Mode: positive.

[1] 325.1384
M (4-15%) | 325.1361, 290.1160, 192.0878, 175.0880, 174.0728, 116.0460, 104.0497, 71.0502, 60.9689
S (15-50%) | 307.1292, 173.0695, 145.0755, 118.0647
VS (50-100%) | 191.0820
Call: Likely Quinoxalinedione + 2Methyl +, Cc1cc2[nH]c(=O)c(=O)n(CC(O)C(O)C(O)CO)c2cc1C (C15H20N2O6, [M+H]+). Likely class: Diazanaphthalenes. RT = 339 s.
Peak formulas, by exact mass: m/z 104.0497 C7H6N+ | m/z 118.0647 C8H8N+ | m/z 145.0755 C9H9N2+ (loss of C6H12O6) | m/z 173.0695 C10H9N2O+ (loss of C5H12O5) | m/z 191.0820 C10H11N2O2+ from *n1c(=O)c(=O)[nH]c2cc(C)c(C)cc21 | m/z 307.1292 C15H19N2O5+ (loss of H2O) | m/z 325.1361 precursor
Chance of each structure for C15H20N2O6 [M+H]+: 0.75 Quinoxalinedione + 2Methyl +, Cc1cc2[nH]c(=O)c(=O)n(CC(O)C(O)C(O)CO)c2cc1C | 0.25 none of these

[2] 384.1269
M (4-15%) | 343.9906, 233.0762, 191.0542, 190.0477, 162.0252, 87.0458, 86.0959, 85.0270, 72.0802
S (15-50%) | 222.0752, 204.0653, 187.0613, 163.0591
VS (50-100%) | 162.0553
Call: Ion formula probably C17H22NO9+. RT = 344 s.
Peak formulas, by exact mass: m/z 72.0802 C4H10N+ | m/z 86.0959 C5H12N+ | m/z 162.0553 C9H8NO2+ | m/z 187.0613 C11H9NO2+• | m/z 191.0542 C7H11O6+ (loss of C10H11NO3) | m/z 204.0653 C11H10NO3+ (loss of C6H12O6) | m/z 222.0752 C11H12NO4+ (loss of C6H10O5)
Chance of each structure for C17H21NO9 [M+H]+: 0.07 C=CC1C(OC2OC(CO)C(O)C(O)C2O)OC=C2C(=O)OC(C#N)CC21 | 0.03 COC(=O)C1COC(c2ccccc2OC2OC(CO)C(O)C(O)C2O)=N1 (in silico) | 0.90 none of these

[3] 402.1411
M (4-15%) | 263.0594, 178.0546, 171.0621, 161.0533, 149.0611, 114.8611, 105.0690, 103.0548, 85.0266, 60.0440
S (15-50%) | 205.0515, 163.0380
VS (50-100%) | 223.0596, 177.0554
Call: Small ions: 105.0690 C8H9+, 103.0548 C8H7+, 60.0440 C2H6NO+. RT = 354 s

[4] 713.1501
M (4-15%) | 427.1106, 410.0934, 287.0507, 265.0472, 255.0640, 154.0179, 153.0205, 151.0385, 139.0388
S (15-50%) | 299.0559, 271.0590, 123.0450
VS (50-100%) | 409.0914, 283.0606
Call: Ion C37H29O15+, likely [M+H]+ of C37H28O15; structure open. RT = 361 s.
Peak formulas, by exact mass: m/z 139.0388 C7H7O3+ | m/z 151.0385 C8H7O3+ | m/z 255.0640 C15H11O4+ | m/z 271.0590 C15H11O5+ | m/z 283.0606 C16H11O5+ | m/z 299.0559 C16H11O6+ | m/z 409.0914 C22H17O8+

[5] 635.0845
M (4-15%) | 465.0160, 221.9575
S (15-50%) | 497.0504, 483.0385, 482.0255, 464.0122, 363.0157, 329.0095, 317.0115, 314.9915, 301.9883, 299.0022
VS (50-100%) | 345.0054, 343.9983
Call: Ion formula probably C27H23O18+. RT = 336 s.
Peak formulas, by exact mass: m/z 299.0022 C11H7O10+ | m/z 301.9883 C10H6O11+• | m/z 317.0115 C11H9O11+ | m/z 343.9983 C12H8O12+• | m/z 465.0160 C15H13O17+ (loss of C12H10O) | m/z 483.0385 C19H15O15+ (loss of C8H8O3)

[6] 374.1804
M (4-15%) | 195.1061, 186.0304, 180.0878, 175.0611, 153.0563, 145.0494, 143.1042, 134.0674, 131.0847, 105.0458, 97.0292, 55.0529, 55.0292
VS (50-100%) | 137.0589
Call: Tentatively Zingerone I(2)-glucopyranoside, COc1cc(CCC(C)=O)ccc1OC1OC(CO)C(O)C(O)C1O or a related isomer (C17H24O8, [M+NH4]+). Likely class: Organooxygen compounds. A better scan would help confirm this. RT = 353 s.
Peak formulas, by exact mass: m/z 97.0292 C5H5O2+ | m/z 131.0847 C10H11+ | m/z 137.0589 C8H9O2+ | m/z 145.0494 C6H9O4+
Chance of each structure for C17H24O8 [M+NH4]+: 0.61 Zingerone I(2)-glucopyranoside, COc1cc(CCC(C)=O)ccc1OC1OC(CO)C(O)C(O)C1O | 0.39 none of these

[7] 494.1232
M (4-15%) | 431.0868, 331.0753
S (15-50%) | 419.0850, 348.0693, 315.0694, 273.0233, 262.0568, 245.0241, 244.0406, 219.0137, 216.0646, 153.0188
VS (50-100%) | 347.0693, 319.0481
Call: Ion C21H24N3O9S+, likely [M+H]+ of C21H23N3O9S; structure open. Likely class: Carboxylic acids and derivatives. A better scan would help confirm this. RT = 385 s.
Peak formulas, by exact mass: m/z 153.0188 C7H5O4+ | m/z 219.0137 C7H7O8+ | m/z 262.0568 C9H12NO8+ | m/z 273.0233 C10H9O9+ | m/z 319.0481 C12H15O8S+ (loss of C9H9N3O) | m/z 347.0693 C16H15N2O5S+ (loss of C5H9NO4)
Chance of each structure for C21H23N3O9S [M+H]+: 0.36 CC1=C(SCC(NC(=O)CCC(N)C(=O)O)C(=O)NCC(=O)O)C(=O)c2c(O)cccc2C1=O | 0.64 none of these

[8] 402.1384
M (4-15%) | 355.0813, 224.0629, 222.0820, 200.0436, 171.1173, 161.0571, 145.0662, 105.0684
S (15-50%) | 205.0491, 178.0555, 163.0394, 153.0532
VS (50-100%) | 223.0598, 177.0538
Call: Ion C17H24NO10+, likely [M+NH4]+ of C17H20O10; structure open. RT = 359 s.
Peak formulas, by exact mass: m/z 163.0394 C9H7O3+ | m/z 171.1173 C13H15+ | m/z 177.0538 C10H9O3+ | m/z 205.0491 C11H9O4+ (loss of C6H15NO6) | m/z 223.0598 C11H11O5+ (loss of C6H13NO5)

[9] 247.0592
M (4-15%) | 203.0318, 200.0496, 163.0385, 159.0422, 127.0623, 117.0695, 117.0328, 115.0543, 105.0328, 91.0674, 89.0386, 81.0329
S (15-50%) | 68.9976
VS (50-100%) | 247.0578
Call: Composition C13H11O5+; not identified further. RT = 361 s

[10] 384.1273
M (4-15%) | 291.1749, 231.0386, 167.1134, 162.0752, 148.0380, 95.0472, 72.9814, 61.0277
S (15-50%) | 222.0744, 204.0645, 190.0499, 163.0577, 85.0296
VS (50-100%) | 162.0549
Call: Ion formula probably C17H22NO9+. RT = 344 s.
Peak formulas, by exact mass: m/z 61.0277 C2H5O2+ | m/z 148.0380 C8H6NO2+ | m/z 162.0549 C9H8NO2+ | m/z 162.0752 C6H12NO4+ | m/z 190.0499 C10H8NO3+ (loss of C7H14O6) | m/z 204.0645 C11H10NO3+ (loss of C6H12O6) | m/z 222.0744 C11H12NO4+ (loss of C6H10O5)

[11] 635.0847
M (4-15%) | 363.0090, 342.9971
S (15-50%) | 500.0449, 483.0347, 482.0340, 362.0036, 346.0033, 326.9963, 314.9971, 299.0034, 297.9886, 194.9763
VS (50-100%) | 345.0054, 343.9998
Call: Ion formula probably C27H23O18+. RT = 335 s.
Peak formulas, by exact mass: m/z 194.9763 C4H3O9+ | m/z 299.0034 C11H7O10+ | m/z 314.9971 C11H7O11+ | m/z 326.9963 C12H7O11+ | m/z 342.9971 C5H11O17+ | m/z 343.9998 C12H8O12+• | m/z 482.0340 C19H14O15+• | m/z 500.0449 C19H16O16+•

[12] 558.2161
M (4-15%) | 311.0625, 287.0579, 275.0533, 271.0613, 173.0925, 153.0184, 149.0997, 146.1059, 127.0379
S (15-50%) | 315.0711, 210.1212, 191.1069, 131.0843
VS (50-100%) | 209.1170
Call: Ion C25H36NO13+, likely [M+NH4]+ of C25H32O13; structure open. RT = 355 s.
Peak formulas, by exact mass: m/z 127.0379 C6H7O3+ | m/z 131.0843 C10H11+ | m/z 153.0184 C7H5O4+ | m/z 191.1069 C12H15O2+ | m/z 209.1170 C12H17O3+ | m/z 275.0533 C14H11O6+ | m/z 315.0711 C13H15O9+
Chance of each structure for C25H32O13 [M+NH4]+: 0.18 O=C(O)CC1CCC(=O)C1CC=CCCOC1OC(COC(=O)c2cc(O)c(O)c(O)c2)C(O)C(O)C1O | 0.09 CC(C=CCC1C(=O)CCC1CC(=O)O)OC1OC(COC(=O)c2cc(O)c(O)c(O)c2)C(O)C(O)C1O | 0.73 none of these

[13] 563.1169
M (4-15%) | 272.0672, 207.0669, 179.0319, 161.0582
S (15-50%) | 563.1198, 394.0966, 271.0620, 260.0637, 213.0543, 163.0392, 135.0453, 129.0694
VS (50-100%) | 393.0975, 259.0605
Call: Small ions: 129.0694 C10H9+. RT = 364 s

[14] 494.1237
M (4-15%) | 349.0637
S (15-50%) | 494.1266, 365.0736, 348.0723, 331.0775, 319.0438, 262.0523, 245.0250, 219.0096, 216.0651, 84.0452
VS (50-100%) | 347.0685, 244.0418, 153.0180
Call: Ion C21H24N3O9S+, likely [M+H]+ of C21H23N3O9S; structure open. Likely class: Carboxylic acids and derivatives. A better scan would help confirm this. RT = 385 s.
Peak formulas, by exact mass: m/z 84.0452 C4H6NO+ | m/z 153.0180 C7H5O4+ | m/z 219.0096 C11H7O3S+ | m/z 262.0523 C13H12NO3S+ | m/z 319.0438 C15H11O8+ (loss of C6H13N3OS) | m/z 331.0775 C12H15N2O9+ (loss of C9H9NS) | m/z 347.0685 C16H15N2O5S+ (loss of C5H9NO4) | m/z 365.0736 C16H15NO9+• | m/z 494.1266 precursor
Chance of each structure for C21H23N3O9S [M+H]+: 0.36 CC1=C(SCC(NC(=O)CCC(N)C(=O)O)C(=O)NCC(=O)O)C(=O)c2c(O)cccc2C1=O | 0.64 none of these

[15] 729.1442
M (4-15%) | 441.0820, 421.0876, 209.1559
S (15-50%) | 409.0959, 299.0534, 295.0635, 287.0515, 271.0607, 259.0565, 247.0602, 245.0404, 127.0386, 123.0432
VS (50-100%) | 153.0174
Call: Ion C37H29O16+, likely [M+H]+ of C37H28O16; structure open. A better scan would help confirm this. RT = 347 s.
Peak formulas, by exact mass: m/z 123.0432 C7H7O2+ | m/z 127.0386 C6H7O3+ | m/z 153.0174 C7H5O4+ | m/z 247.0602 C13H11O5+ | m/z 271.0607 C15H11O5+ | m/z 295.0635 C10H15O10+ | m/z 299.0534 C16H11O6+ | m/z 441.0820 C22H17O10+

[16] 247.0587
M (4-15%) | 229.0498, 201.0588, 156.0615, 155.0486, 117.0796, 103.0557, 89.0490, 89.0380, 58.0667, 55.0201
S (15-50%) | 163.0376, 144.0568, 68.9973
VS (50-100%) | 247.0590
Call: Tentatively hispidin, O=c1cc(O)cc(C=Cc2ccc(O)c(O)c2)o1 (C13H10O5, [M+H]+). RT = 362 s.
Peak formulas, by exact mass: m/z 68.9973 C3HO2+ (loss of C10H10O3) | m/z 89.0380 C7H5+ (loss of C6H6O5) | m/z 144.0568 C10H8O+• | m/z 155.0486 C11H7O+ (loss of C2H4O4) | m/z 163.0376 C9H7O3+ (loss of C4H4O2) | m/z 229.0498 C13H9O4+ (loss of H2O) | m/z 247.0590 precursor
Chance of each structure for C13H10O5 [M+H]+: 0.57 hispidin, O=c1cc(O)cc(C=Cc2ccc(O)c(O)c2)o1 | 0.04 6-[(E)-2-(2,4-dihydroxyphenyl)ethenyl]-4-hydroxypyran-2-one, O=c1cc(O)cc(C=Cc2ccc(O)cc2O)o1 (in silico) | 0.03 O=c1cc(O)cc(C=Cc2cc(O)ccc2O)o1 (in silico) | 0.36 none of these

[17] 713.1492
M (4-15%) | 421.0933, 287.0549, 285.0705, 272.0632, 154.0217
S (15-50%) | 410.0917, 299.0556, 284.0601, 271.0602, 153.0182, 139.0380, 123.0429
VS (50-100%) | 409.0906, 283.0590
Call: Ion C37H29O15+, likely [M+H]+ of C37H28O15; structure open. RT = 363 s.
Peak formulas, by exact mass: m/z 123.0429 C7H7O2+ | m/z 139.0380 C7H7O3+ | m/z 153.0182 C7H5O4+ | m/z 271.0602 C15H11O5+ | m/z 283.0590 C16H11O5+ | m/z 287.0549 C15H11O6+ | m/z 299.0556 C16H11O6+ | m/z 409.0906 C22H17O8+ | m/z 421.0933 C23H17O8+

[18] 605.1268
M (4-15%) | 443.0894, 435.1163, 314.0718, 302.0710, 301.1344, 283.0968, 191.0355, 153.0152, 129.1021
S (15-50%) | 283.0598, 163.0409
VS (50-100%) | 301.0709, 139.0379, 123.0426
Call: Ion C31H25O13+, likely [M+H]+ of C31H24O13; structure open. RT = 363 s.
Peak formulas, by exact mass: m/z 139.0379 C7H7O3+ | m/z 283.0598 C16H11O5+ | m/z 283.0968 C17H15O4+ | m/z 301.0709 C16H13O6+ | m/z 443.0894 C29H15O5+ (loss of C2H10O8)

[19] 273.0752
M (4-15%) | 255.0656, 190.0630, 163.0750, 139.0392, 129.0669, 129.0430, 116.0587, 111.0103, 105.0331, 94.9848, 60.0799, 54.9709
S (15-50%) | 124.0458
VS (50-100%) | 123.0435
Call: Ion formula probably C15H13O5+. A better scan would help confirm this. RT = 334 s.
Peak formulas, by exact mass: m/z 105.0331 C7H5O+ (loss of C8H8O4) | m/z 123.0435 C7H7O2+ (loss of C8H6O3) | m/z 139.0392 C7H7O3+ (loss of C8H6O2) | m/z 190.0630 C11H10O3+• | m/z 255.0656 C15H11O4+ (loss of H2O)

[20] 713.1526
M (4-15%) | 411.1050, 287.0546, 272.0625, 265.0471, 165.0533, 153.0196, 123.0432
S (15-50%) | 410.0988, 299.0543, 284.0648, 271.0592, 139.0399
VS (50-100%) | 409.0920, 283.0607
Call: Ion C37H29O15+, likely [M+H]+ of C37H28O15; structure open. RT = 362 s.
Peak formulas, by exact mass: m/z 123.0432 C7H7O2+ | m/z 165.0533 C9H9O3+ | m/z 271.0592 C15H11O5+ | m/z 283.0607 C16H11O5+ | m/z 287.0546 C15H11O6+ | m/z 299.0543 C16H11O6+ | m/z 409.0920 C22H17O8+ | m/z 410.0988 C22H18O8+• | m/z 411.1050 C22H19O8+

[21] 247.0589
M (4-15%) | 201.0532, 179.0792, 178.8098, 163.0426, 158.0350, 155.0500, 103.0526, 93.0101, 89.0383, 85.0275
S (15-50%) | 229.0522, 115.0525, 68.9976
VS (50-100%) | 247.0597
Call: Ion C13H11O5+, likely [M+H]+ of C13H10O5; structure open. RT = 361 s

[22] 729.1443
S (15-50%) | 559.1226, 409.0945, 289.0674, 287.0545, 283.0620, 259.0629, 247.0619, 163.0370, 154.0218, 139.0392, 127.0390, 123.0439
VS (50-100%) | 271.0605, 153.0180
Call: Ion C37H29O16+, likely [M+H]+ of C37H28O16; structure open. RT = 344 s.
Peak formulas, by exact mass: m/z 123.0439 C7H7O2+ | m/z 127.0390 C6H7O3+ | m/z 139.0392 C7H7O3+ | m/z 153.0180 C7H5O4+ | m/z 271.0605 C15H11O5+ | m/z 287.0545 C15H11O6+ | m/z 559.1226 C30H23O11+ (loss of C7H6O5)

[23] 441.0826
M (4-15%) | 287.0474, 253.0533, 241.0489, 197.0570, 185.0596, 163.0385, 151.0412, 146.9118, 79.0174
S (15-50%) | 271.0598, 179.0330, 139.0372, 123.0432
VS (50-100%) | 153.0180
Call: Small ions: 79.0174 C5H3O+. RT = 369 s

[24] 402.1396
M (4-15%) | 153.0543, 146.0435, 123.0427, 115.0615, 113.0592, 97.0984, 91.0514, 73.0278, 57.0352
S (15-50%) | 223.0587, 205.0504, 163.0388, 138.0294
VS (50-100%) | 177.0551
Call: Ion C17H24NO10+, likely [M+NH4]+ of C17H20O10; structure open. A better scan would help confirm this. RT = 355 s.
Peak formulas, by exact mass: m/z 73.0278 C3H5O2+ | m/z 113.0592 C6H9O2+ | m/z 153.0543 C8H9O3+ | m/z 163.0388 C9H7O3+ | m/z 177.0551 C10H9O3+ | m/z 205.0504 C11H9O4+ (loss of C6H15NO6) | m/z 223.0587 C11H11O5+ (loss of C6H13NO5)

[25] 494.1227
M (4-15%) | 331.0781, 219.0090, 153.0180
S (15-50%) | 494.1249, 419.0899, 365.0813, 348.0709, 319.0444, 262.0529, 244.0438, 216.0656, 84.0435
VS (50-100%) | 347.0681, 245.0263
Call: Ion C21H24N3O9S+, likely [M+H]+ of C21H23N3O9S; structure open. Likely class: Carboxylic acids and derivatives. RT = 386 s.
Peak formulas, by exact mass: m/z 84.0435 C4H6NO+ | m/z 153.0180 C7H5O4+ | m/z 219.0090 C9H5N3O2S+• | m/z 244.0438 C9H10NO7+ | m/z 245.0263 C13H9O3S+ | m/z 262.0529 C13H12NO3S+ | m/z 319.0444 C15H11O8+ (loss of C6H13N3OS) | m/z 347.0681 C16H15N2O5S+ (loss of C5H9NO4) | m/z 365.0813 C16H17N2O6S+ (loss of C5H7NO3) | m/z 419.0899 C19H19N2O7S+ (loss of C2H5NO2) | m/z 494.1249 precursor
Chance of each structure for C21H23N3O9S [M+H]+: 0.50 CC1=C(SCC(NC(=O)CCC(N)C(=O)O)C(=O)NCC(=O)O)C(=O)c2c(O)cccc2C1=O | 0.50 none of these

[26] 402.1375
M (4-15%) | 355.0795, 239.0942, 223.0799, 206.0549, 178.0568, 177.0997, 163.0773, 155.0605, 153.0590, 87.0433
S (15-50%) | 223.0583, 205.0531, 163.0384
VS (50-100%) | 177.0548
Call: Ion formula probably C17H24NO10+. RT = 358 s.
Peak formulas, by exact mass: m/z 87.0433 C4H7O2+ | m/z 163.0384 C9H7O3+ | m/z 177.0548 C10H9O3+ | m/z 223.0583 C11H11O5+ (loss of C6H13NO5) | m/z 223.0799 C8H15O7+ (loss of C9H9NO3)

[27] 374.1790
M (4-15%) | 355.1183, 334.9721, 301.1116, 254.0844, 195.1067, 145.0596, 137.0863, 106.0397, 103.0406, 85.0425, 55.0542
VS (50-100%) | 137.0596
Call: Tentatively Zingerone I(2)-glucopyranoside, COc1cc(CCC(C)=O)ccc1OC1OC(CO)C(O)C(O)C1O or a related isomer (C17H24O8, [M+NH4]+). Likely class: Organooxygen compounds. A better scan would help confirm this. RT = 352 s.
Peak formulas, by exact mass: m/z 55.0542 C4H7+ | m/z 137.0596 C8H9O2+
Chance of each structure for C17H24O8 [M+NH4]+: 0.62 Zingerone I(2)-glucopyranoside, COc1cc(CCC(C)=O)ccc1OC1OC(CO)C(O)C(O)C1O | 0.38 none of these

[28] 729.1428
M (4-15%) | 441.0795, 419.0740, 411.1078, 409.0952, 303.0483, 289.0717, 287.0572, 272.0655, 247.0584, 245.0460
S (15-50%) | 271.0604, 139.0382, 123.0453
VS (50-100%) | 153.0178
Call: Ion C37H29O16+, likely [M+H]+ of C37H28O16; structure open. RT = 343 s.
Peak formulas, by exact mass: m/z 139.0382 C7H7O3+ | m/z 153.0178 C7H5O4+ | m/z 247.0584 C13H11O5+ | m/z 271.0604 C15H11O5+ | m/z 289.0717 C15H13O6+ | m/z 303.0483 C15H11O7+ | m/z 411.1078 C22H19O8+ | m/z 419.0740 C23H15O8+ | m/z 441.0795 C22H17O10+

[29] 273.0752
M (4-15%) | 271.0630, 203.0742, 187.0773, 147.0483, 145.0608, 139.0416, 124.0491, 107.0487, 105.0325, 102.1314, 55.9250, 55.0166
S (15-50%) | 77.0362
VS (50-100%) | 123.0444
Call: Ion formula probably C15H13O5+. RT = 338 s.
Peak formulas, by exact mass: m/z 105.0325 C7H5O+ (loss of C8H8O4) | m/z 107.0487 C7H7O+ (loss of C8H6O4) | m/z 123.0444 C7H7O2+ (loss of C8H6O3)

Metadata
Organism: Nepenthes x ventrata
Instrument: Bruker Daltonics maXis series
Preparation in this study: Tissue powder extracted with MeOH:ammonium acetate buffer (polar) or MTBE:MeOH:water (lipid); UPLC-ESI-qTOF (Bruker maXis), positive mode, data-dependent MS/MS; polar extracts injected concentrated and 1:10 diluted.
Study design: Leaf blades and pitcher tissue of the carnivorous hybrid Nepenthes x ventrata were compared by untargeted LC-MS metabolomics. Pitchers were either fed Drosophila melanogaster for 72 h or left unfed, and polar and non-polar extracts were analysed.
Run details: method: concentrated injection, positive mode; material: leaf blade; extract: polar (methanol buffer); treatment: fed Drosophila melanogaster; time: 72 h
Dataset: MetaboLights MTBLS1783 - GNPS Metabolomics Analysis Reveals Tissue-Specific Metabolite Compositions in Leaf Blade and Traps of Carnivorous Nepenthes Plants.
Tags: GNPS Metabolomics MetaboLights
